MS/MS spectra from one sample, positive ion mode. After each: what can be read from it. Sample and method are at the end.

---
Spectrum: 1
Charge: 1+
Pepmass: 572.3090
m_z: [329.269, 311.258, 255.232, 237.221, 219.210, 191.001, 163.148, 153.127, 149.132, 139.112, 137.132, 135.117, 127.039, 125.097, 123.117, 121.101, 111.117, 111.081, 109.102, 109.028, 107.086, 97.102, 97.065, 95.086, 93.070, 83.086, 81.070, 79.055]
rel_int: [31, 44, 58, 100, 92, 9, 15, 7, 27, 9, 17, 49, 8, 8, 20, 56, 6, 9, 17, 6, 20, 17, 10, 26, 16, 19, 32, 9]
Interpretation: Probably SQMG 16:1, C25H46O11S, as [M+NH4]+. (p = 0.79). tR 599 s.
Assigned peaks: 79.055 C6H7+ | 81.070 C6H9+ | 83.086 C6H11+ | 93.070 C7H9+ | 95.086 C7H11+ | 97.065 C6H9O+ | 97.102 C7H13+ | 107.086 C8H11+ | 109.028 C6H5O2+ | 109.102 C8H13+ | 111.081 C7H11O+ | 111.117 C8H15+ | 123.117 C9H15+ | 125.097 C8H13O+ | 127.039 C6H7O3+ | 135.117 C10H15+ | 137.132 C10H17+ | 139.112 C9H15O+ | 149.132 C11H17+ | 163.148 C12H19+ | 191.001 C6H7O5S+ | 219.210 C16H27+ | 237.221 C16H29O+ | 255.232 C16H31O2+ | 311.258 C19H35O3+ | 329.269 C19H37O4+

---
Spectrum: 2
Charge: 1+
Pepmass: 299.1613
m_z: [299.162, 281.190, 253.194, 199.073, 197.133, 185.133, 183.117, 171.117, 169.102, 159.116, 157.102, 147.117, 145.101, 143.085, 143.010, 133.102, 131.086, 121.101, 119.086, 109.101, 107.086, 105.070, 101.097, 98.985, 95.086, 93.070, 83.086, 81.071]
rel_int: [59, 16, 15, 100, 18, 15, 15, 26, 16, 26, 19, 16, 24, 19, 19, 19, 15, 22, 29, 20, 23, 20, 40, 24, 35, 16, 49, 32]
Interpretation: Likely formula C17H24O3 ([M+Na]+, ion C17H24NaO3+). Another ion of the same compound would help confirm this. (p = 0.77). tR 624 s.
Assigned peaks: 81.071 C6H9+ | 83.086 C6H11+ | 93.070 C7H9+ | 95.086 C7H11+ | 101.097 C6H13O+ loss of C11H11NaO2 | 105.070 C8H9+ loss of C9H15NaO3 | 107.086 C8H11+ loss of C9H13NaO3 | 109.101 C8H13+ loss of C9H11NaO3 | 119.086 C9H11+ loss of C8H13NaO3 | 131.086 C10H11+ loss of C7H13NaO3 | 143.010 C7H4NaO2+ loss of C10H20O | 143.085 C11H11+ loss of C6H13NaO3 | 147.117 C11H15+ loss of C6H9NaO3 | 157.102 C12H13+ loss of C5H11NaO3 | 159.116 C12H15+ loss of C5H9NaO3 | 169.102 C13H13+ loss of C4H11NaO3 | 171.117 C13H15+ loss of C4H9NaO3 | 183.117 C14H15+ loss of C3H9NaO3 | 185.133 C14H17+ loss of C3H7NaO3 | 197.133 C15H17+ loss of C2H7NaO3 | 199.073 C11H12NaO2+ loss of C6H12O | 299.162 precursor

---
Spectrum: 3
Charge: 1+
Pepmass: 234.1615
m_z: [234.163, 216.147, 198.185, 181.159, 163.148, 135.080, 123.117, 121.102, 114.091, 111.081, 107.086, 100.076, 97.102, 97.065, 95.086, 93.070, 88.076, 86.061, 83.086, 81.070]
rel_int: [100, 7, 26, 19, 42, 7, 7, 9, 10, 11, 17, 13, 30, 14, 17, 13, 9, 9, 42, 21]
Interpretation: [M+H]+ of C12H24ClNO; a weak lead is 12-chlorododecanamide, NC(=O)CCCCCCCCCCCCl or something close to it. (p = 0.66). tR 588 s.
Candidates for C12H24ClNO [M+H]+, with the chance of each: 12-chlorododecanamide, NC(=O)CCCCCCCCCCCCl: 0.66 | something else: 0.34
Assigned peaks: 81.070 C6H9+ loss of C6H16ClNO | 83.086 C6H11+ loss of C6H14ClNO | 86.061 C4H8NO+ loss of C8H17Cl | 88.076 C4H10NO+ loss of C8H15Cl | 93.070 C7H9+ loss of C5H16ClNO | 95.086 C7H11+ loss of C5H14ClNO | 97.065 C6H9O+ loss of C6H16ClN | 97.102 C7H13+ loss of C5H12ClNO | 100.076 C5H10NO+ loss of C7H15Cl | 107.086 C8H11+ loss of C4H14ClNO | 111.081 C7H11O+ loss of C5H14ClN | 114.091 C6H12NO+ loss of C6H13Cl | 123.117 C9H15+ loss of C3H10ClNO | 198.185 C12H24NO+ loss of HCl | 234.163 precursor

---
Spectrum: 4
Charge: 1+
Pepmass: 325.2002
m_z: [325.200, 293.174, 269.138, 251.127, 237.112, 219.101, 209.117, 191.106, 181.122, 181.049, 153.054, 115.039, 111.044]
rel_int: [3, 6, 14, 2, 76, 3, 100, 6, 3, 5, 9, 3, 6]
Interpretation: Likely formula C18H28O5 ([M+H]+, ion C18H29O5+). (p = 0.84). tR 602 s.
Assigned peaks: 111.044 C6H7O2+ | 153.054 C8H9O3+ loss of C10H20O2 | 181.049 C9H9O4+ loss of C9H20O | 191.106 C12H15O2+ loss of C6H14O3 | 209.117 C12H17O3+ loss of C6H12O2 | 325.200 precursor

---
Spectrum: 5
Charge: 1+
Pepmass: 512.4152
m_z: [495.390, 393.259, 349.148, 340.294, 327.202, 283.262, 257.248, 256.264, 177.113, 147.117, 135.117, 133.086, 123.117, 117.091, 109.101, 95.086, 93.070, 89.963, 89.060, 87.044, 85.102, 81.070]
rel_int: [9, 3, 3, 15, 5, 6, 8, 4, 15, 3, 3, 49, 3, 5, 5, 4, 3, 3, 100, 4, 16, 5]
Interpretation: [M+NH4]+ of C26H54O8; a weak lead is Dodecylheptaglycol, CCCCCCCCCCCCOCCOCCOCCOCCOCCOCCOCCO or something close to it. Class: Organooxygen compounds. (p = 0.67). tR 650 s.
Candidates for C26H54O8 [M+NH4]+, with the chance of each: Dodecylheptaglycol, CCCCCCCCCCCCOCCOCCOCCOCCOCCOCCOCCO: 0.67 | something else: 0.33
Assigned peaks: 81.070 C6H9+ | 85.102 C6H13+ | 87.044 C4H7O2+ | 89.060 C4H9O2+ | 95.086 C7H11+ | 109.101 C8H13+ | 117.091 C6H13O2+ | 177.113 C8H17O4+ | 256.264 C16H34NO+ | 257.248 C16H33O2+ | 327.202 C14H31O8+ loss of C12H27N | 495.390 C26H55O8+ loss of NH3

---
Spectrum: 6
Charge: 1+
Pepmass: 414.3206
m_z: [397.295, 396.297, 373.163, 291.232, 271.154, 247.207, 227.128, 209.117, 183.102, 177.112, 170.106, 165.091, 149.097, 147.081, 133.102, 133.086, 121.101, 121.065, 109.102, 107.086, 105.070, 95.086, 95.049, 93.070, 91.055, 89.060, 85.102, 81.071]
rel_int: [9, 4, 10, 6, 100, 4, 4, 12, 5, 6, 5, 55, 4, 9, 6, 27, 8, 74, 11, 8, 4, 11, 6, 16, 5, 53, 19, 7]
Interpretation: Likely formula C23H40O5 ([M+NH4]+, ion C23H44NO5+). (p = 0.97). tR 641 s.
Candidates for C23H40O5 [M+NH4]+, with the chance of each: CCCCCCC(C)(C)c1ccc(OCCOCCOCCOCCO)cc1: 0.30 | something else: 0.70
Assigned peaks: 81.071 C6H9+ | 85.102 C6H13+ | 91.055 C7H7+ | 93.070 C7H9+ | 95.049 C6H7O+ | 95.086 C7H11+ | 105.070 C8H9+ | 107.086 C8H11+ | 109.102 C8H13+ | 121.065 C8H9O+ | 147.081 C10H11O+ | 165.091 C10H13O2+ | 183.102 C10H15O3+ | 209.117 C12H17O3+ | 227.128 C12H19O4+ loss of C11H25NO | 271.154 C14H23O5+ loss of C9H21N | 397.295 C23H41O5+ loss of NH3

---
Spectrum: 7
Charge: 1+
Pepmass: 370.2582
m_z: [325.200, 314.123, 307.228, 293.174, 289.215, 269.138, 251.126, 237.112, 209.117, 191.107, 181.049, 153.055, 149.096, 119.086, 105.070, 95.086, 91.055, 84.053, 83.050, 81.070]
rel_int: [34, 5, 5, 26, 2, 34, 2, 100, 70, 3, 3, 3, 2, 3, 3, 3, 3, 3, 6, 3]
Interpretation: Best ion formula, uncertain: C20H36NO5+. tR 604 s.

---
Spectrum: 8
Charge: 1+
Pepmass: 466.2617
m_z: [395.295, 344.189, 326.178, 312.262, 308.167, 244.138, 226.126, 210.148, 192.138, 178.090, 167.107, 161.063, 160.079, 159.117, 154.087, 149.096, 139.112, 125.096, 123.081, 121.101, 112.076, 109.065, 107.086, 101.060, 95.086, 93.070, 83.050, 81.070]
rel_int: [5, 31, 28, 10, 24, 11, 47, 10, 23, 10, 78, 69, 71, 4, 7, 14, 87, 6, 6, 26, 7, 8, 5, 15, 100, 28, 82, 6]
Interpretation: Ranked ion formulas (unconfirmed): C25H40NO5S+ (90% of fragment height). Assuming C25H40NO5S+: peaks explained: 344.189 C17H30NO4S+, 326.178 C17H28NO3S+, 244.138 C12H22NO2S+, 226.126 C12H20NOS+, 210.148 C12H20NO2+, 192.138 C12H18NO+, 178.090 C7H16NO2S+, 167.107 C10H15O2+, 161.063 C7H13O2S+, 160.079 C7H14NOS+, 159.117 C12H15+, 154.087 C8H12NO2+, 149.096 C10H13O+, 139.112 C9H15O+, 125.096 C8H13O+, 123.081 C8H11O+, 112.076 C6H10NO+, 109.065 C7H9O+, 107.086 C8H11+, 101.060 C5H9O2+, 95.086 C7H11+, 93.070 C7H9+, 83.050 C5H7O+, 81.070 C6H9+. tR 594 s.

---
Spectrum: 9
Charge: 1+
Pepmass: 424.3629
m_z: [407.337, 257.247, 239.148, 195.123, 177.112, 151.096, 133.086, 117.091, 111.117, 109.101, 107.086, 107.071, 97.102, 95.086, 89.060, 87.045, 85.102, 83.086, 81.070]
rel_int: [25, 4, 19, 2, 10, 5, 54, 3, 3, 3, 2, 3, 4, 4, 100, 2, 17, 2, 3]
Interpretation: [M+NH4]+ of C22H46O6; probably Laureth-5, CCCCCCCCCCCCOCCOCCOCCOCCOCCO or a near isomer. Class: Organooxygen compounds. (p = 0.82). tR 651 s.
Candidates for C22H46O6 [M+NH4]+, with the chance of each: Laureth-5, CCCCCCCCCCCCOCCOCCOCCOCCOCCO: 0.82 | something else: 0.18
Assigned peaks: 85.102 C6H13+ | 151.096 C6H15O4+ | 239.148 C10H23O6+ loss of C12H27N | 407.337 C22H47O6+ loss of NH3

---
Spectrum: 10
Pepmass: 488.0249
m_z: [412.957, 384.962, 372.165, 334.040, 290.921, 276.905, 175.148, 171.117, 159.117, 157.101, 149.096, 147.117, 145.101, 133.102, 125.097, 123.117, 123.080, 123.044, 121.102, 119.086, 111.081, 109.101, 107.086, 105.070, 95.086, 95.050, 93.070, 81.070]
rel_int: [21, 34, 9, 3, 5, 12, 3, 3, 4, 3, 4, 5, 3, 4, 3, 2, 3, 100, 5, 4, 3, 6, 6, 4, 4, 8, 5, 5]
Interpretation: Small ions: 147.117 C11H15+, 123.044 C7H7O2+, 109.101 C8H13+, 107.086 C8H11+, 95.050 C6H7O+. tR 635 s.

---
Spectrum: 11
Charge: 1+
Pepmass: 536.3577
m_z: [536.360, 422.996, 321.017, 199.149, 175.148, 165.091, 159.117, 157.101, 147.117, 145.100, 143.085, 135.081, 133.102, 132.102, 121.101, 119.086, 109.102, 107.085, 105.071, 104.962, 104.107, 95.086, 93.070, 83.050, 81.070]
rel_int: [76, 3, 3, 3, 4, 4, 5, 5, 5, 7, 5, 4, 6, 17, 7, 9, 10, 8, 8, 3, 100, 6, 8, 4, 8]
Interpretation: [M+H]+ of C30H49NO7; probably LDGCC 20:5, CCC=CCC=CCC=CCC=CCC=CCCCC(=O)OCC(O)COC(OCC[N+](C)(C)C)C(=O)[O-] or a near isomer. (p = 0.75). tR 596 s.
Candidates for C30H49NO7 [M+H]+, with the chance of each: LDGCC 20:5, CCC=CCC=CCC=CCC=CCC=CCCCC(=O)OCC(O)COC(OCC[N+](C)(C)C)C(=O)[O-]: 0.23 | something else: 0.77
Assigned peaks: 81.070 C6H9+ | 83.050 C5H7O+ | 93.070 C7H9+ | 95.086 C7H11+ | 104.107 C5H14NO+ | 105.071 C8H9+ | 107.085 C8H11+ | 109.102 C8H13+ | 119.086 C9H11+ | 132.102 C6H14NO2+ | 143.085 C11H11+ | 147.117 C11H15+ | 157.101 C12H13+ | 159.117 C12H15+ | 536.360 precursor

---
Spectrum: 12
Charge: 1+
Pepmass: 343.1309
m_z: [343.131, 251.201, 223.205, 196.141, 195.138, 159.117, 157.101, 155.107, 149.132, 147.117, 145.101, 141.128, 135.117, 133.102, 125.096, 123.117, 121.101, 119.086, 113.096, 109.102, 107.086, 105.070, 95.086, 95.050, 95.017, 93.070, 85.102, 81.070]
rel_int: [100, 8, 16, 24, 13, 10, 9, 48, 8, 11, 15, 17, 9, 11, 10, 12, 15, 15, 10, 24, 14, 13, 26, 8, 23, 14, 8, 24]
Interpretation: Small ions: 159.117 C12H15+, 157.101 C12H13+, 155.107 C9H15O2+, 149.132 C11H17+, 147.117 C11H15+, 141.128 C9H17O+, 135.117 C10H15+, 125.096 C8H13O+, 123.117 C9H15+, 119.086 C9H11+, 113.096 C7H13O+, 109.102 C8H13+, 107.086 C8H11+, 105.070 C8H9+, 95.086 C7H11+, 95.050 C6H7O+, 93.070 C7H9+, 85.102 C6H13+, 81.070 C6H9+. tR 586 s.

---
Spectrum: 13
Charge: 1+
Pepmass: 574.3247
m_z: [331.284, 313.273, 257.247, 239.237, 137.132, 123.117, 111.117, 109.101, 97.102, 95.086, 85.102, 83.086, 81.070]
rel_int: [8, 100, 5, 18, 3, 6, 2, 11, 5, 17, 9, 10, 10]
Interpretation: Tentatively the lipid SQMG 16:0 (C25H48O11S, [M+NH4]+). (p = 0.59). tR 619 s.
Assigned peaks: 81.070 C6H9+ | 83.086 C6H11+ | 85.102 C6H13+ | 95.086 C7H11+ | 97.102 C7H13+ | 109.101 C8H13+ | 123.117 C9H15+ | 239.237 C16H31O+ | 313.273 C19H37O3+ | 331.284 C19H39O4+

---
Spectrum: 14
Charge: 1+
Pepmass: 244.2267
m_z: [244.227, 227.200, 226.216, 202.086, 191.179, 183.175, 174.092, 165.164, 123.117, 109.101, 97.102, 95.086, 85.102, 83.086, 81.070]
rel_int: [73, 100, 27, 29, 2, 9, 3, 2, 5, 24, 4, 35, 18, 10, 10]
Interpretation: [M+H]+ of C14H29NO2; a weak lead is N-lauroylethanolamine, CCCCCCCCCCCC(=O)NCCO or something close to it. Class: Organonitrogen compounds. (p = 0.51). tR 588 s.
Candidates for C14H29NO2 [M+H]+, with the chance of each: N-lauroylethanolamine, CCCCCCCCCCCC(=O)NCCO: 0.51 | N-(3-hydroxypropyl)undecanamide, CCCCCCCCCCC(=O)NCCCO: 0.11 | 2-aminoethyl dodecanoate, CCCCCCCCCCCC(=O)OCCN: 0.05 | something else: 0.33
Assigned peaks: 81.070 C6H9+ loss of C8H21NO2 | 83.086 C6H11+ loss of C8H19NO2 | 85.102 C6H13+ loss of C8H17NO2 | 95.086 C7H11+ loss of C7H19NO2 | 109.101 C8H13+ loss of C6H17NO2 | 123.117 C9H15+ loss of C5H15NO2 | 183.175 C12H23O+ loss of C2H7NO | 226.216 C14H28NO+ loss of H2O | 227.200 C14H27O2+ loss of NH3 | 244.227 precursor

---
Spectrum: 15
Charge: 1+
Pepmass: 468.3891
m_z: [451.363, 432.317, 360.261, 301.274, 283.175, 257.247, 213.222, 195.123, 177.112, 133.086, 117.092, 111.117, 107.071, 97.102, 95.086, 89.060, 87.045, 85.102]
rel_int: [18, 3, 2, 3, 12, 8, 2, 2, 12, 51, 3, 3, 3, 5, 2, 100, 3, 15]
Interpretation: Likely formula C24H50O7 ([M+NH4]+, ion C24H54NO7+). Class: Organooxygen compounds. (p = 0.81). tR 649 s.
Candidates for C24H50O7 [M+NH4]+, with the chance of each: Hexaethylene glycol monododecyl ether, CCCCCCCCCCCCOCCOCCOCCOCCOCCOCCO: 0.38 | CCCCCCCCCCC(C)OCCOCCOCCOCCOCCOCCO (in silico): 0.05 | something else: 0.57
Assigned peaks: 85.102 C6H13+ | 97.102 C7H13+ | 257.247 C16H33O2+ | 283.175 C12H27O7+ loss of C12H27N | 451.363 C24H51O7+ loss of NH3

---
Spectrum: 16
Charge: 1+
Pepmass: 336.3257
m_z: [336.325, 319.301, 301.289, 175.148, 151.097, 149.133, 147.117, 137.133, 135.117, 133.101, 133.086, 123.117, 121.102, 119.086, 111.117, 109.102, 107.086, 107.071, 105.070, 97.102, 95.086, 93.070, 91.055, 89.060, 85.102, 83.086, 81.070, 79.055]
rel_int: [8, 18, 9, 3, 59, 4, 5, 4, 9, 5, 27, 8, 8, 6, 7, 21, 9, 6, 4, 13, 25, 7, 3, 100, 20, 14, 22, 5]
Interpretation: Best ion formula, uncertain: C22H42NO+. A better scan would help confirm this. Much of the strong signal is not assigned to this ion. tR 651 s.

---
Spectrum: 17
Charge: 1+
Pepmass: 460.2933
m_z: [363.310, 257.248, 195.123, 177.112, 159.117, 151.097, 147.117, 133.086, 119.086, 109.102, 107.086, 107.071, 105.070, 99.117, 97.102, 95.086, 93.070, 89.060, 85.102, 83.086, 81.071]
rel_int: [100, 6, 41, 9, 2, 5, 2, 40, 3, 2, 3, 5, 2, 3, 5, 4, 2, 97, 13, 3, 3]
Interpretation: [M+NH4]+ of C20H42O8S; probably CCCCCCCCCCCCOCCOCCOCCOCCOS(=O)(=O)O or a near isomer. Class: Organic sulfuric acids and derivatives. (p = 0.75). tR 640 s.
Candidates for C20H42O8S [M+NH4]+, with the chance of each: CCCCCCCCCCCCOCCOCCOCCOCCOS(=O)(=O)O: 0.75 | something else: 0.25
Assigned peaks: 85.102 C6H13+ | 89.060 C4H9O2+ | 95.086 C7H11+ | 97.102 C7H13+ | 107.071 C4H11O3+ | 151.097 C6H15O4+ | 177.112 C8H17O4+ | 195.123 C8H19O5+ | 257.248 C16H33O2+ | 363.310 C20H43O5+ loss of H3NO3S

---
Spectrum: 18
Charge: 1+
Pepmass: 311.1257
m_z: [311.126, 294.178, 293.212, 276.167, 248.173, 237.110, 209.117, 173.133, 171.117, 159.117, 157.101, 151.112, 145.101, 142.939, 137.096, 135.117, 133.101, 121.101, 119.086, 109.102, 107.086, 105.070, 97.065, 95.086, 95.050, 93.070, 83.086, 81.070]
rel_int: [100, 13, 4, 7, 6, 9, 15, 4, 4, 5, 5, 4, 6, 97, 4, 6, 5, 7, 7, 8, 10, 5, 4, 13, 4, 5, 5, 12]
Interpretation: Small ions: 135.117 C10H15+, 119.086 C9H11+, 109.102 C8H13+, 107.086 C8H11+, 105.070 C8H9+, 95.086 C7H11+, 93.070 C7H9+, 83.086 C6H11+, 81.070 C6H9+. tR 587 s.

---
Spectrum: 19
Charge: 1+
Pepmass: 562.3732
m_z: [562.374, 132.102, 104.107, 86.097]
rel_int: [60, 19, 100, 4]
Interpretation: [M+H]+ of C32H51NO7; a weak lead is LDGCC 22:6, CCC=CCC=CCC=CCC=CCC=CCC=CCCC(=O)OCC(O)COC(OCC[N+](C)(C)C)C(=O)[O-] or something close to it. Class: Glycerolipids. (p = 0.67). tR 608 s.
Candidates for C32H51NO7 [M+H]+, with the chance of each: LDGCC 22:6, CCC=CCC=CCC=CCC=CCC=CCC=CCCC(=O)OCC(O)COC(OCC[N+](C)(C)C)C(=O)[O-]: 0.67 | CCC=CCC=CCC=CCC=CCC=CCC=CCCC(=O)OC(CO)COC(OCC[N+](C)(C)C)C(=O)[O-] (in silico): 0.03 | something else: 0.30
Assigned peaks: 104.107 C5H14NO+ | 132.102 C6H14NO2+ | 562.374 precursor

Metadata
Source given for the study: environmental samples
Instrument: Q Exactive
Preparation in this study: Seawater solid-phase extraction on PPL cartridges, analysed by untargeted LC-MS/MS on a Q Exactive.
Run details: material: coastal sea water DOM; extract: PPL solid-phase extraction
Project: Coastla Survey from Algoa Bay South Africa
